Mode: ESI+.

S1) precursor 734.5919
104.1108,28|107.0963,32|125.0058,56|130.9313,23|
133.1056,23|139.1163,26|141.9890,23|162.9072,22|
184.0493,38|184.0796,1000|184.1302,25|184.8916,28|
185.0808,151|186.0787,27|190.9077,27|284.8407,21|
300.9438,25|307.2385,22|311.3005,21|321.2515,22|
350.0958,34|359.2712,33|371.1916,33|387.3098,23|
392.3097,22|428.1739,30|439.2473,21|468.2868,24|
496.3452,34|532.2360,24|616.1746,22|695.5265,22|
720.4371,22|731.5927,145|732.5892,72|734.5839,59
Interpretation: Ion formula probably C44H80NO7+. RT 13.4 min.

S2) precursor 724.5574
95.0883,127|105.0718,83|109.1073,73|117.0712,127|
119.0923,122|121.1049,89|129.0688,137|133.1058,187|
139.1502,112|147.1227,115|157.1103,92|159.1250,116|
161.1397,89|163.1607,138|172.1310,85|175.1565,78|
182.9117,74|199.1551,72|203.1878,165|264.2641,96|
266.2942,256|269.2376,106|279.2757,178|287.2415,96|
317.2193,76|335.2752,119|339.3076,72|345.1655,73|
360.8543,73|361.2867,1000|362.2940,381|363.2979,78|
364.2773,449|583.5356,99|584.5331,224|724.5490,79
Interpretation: By mass alone: 161.1397 C6H17N4O+, 147.1227 C5H15N4O+. RT 13.5 min.

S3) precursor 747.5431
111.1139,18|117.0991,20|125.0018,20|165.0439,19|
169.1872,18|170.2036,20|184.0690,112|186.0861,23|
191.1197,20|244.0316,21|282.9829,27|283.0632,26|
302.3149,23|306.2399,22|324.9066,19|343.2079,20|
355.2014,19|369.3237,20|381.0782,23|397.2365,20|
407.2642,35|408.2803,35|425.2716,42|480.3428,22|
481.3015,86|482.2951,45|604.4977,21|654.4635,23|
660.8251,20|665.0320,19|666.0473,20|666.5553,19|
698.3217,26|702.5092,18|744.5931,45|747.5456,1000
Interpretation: Main product ions: 654.4635 C40H65NO4P+, 407.2642 C19H40N2O5P+, 369.3237 C25H41N2+. Ion formula probably C43H76N2O6P+. RT 12.4 min.

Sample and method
Sample origin: Homo sapiens
MS platform: maXis
Sample: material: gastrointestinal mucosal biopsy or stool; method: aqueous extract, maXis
Title: Human dataset
Accession: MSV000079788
